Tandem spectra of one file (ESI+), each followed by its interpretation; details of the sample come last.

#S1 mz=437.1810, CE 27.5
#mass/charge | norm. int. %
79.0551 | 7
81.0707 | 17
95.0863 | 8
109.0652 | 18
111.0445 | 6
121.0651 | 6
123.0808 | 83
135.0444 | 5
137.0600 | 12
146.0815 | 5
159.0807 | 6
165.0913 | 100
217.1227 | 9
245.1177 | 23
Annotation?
Assigned ions: 165.0913 C10H13O2+, 123.0808 C8H11O+. Likely formula C22H28O9 ([M+H]+, ion C22H29O9+). (p = 0.75).

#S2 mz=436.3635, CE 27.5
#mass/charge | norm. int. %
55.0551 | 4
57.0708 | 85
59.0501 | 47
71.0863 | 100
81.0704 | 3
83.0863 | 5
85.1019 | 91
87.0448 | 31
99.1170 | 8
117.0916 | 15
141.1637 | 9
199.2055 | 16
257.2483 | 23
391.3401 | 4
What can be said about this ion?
Likely formula C23H46O6 ([M+NH4]+, ion C23H50NO6+). (p = 0.88).

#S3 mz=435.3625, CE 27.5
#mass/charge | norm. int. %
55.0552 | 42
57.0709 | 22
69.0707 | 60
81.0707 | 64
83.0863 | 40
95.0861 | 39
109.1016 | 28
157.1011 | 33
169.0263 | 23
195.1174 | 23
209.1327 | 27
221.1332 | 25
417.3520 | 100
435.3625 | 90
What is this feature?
Ion formula probably C31H47O+. (p = 0.63).

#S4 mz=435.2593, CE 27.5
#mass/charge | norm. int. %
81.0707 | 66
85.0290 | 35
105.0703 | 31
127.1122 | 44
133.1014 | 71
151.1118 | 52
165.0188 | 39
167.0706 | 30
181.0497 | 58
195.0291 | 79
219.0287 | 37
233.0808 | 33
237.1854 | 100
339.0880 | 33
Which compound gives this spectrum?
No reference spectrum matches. No formula scored well. By mass alone: 151.1118 C10H15O+, 133.1014 C10H13+, 127.1122 C8H15O+, 85.0290 C4H5O2+, 81.0707 C6H9+.

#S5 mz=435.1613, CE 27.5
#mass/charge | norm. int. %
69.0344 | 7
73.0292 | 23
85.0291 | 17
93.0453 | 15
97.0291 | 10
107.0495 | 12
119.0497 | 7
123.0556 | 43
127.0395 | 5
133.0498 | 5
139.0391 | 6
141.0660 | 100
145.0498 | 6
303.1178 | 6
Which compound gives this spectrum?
Ion formula probably C17H27N2O11+. (p = 0.82).

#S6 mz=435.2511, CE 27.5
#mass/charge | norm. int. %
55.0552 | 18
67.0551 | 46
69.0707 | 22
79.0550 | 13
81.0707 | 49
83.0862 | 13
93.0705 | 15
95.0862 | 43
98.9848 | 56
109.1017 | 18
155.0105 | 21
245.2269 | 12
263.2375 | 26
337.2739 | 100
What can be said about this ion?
Fragment formulas: 337.2739 C21H37O3+, 98.9848 H4O4P+. A weak lead: LPA 18:2, C21H39O7P, [M+H]+. (p = 0.51).

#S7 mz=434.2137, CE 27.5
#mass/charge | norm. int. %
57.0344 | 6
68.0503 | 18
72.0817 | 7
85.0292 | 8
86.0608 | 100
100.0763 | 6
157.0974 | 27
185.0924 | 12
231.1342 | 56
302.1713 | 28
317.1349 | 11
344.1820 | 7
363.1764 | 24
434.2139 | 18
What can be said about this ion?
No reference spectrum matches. Formula candidates: C18H32N3O9+ (score 0.41, explains 81%). Mass differences fit C5H8O4 to 302.1713, C8H13NO5 to 231.1342. By mass alone: 157.0974 C7H13N2O2+, 100.0763 C5H10NO+, 86.0608 C4H8NO+, 85.0292 C4H5O2+.

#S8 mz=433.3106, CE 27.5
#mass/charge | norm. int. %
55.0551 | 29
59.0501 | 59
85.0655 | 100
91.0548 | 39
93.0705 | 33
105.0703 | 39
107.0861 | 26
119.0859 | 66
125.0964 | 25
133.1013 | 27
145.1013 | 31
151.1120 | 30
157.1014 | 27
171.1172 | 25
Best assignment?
Ion formula probably C30H41O2+. Class: Prenol lipids. (p = 0.81).
Ranked candidates for C30H42O3 [M+H-H2O]+: CC(C=CC=C(C)C=CC1=C(C)CC(O)CC1(C)C)=CC=CC=C(C)C=CC(=O)C(C)(C)O 6%; CC(C=CC=C(C)C=CC12OC1(C)CC(O)CC2(C)C)=CC=CC=C(C)C=CC=C(C)CO (in silico) 5%; something else 89%
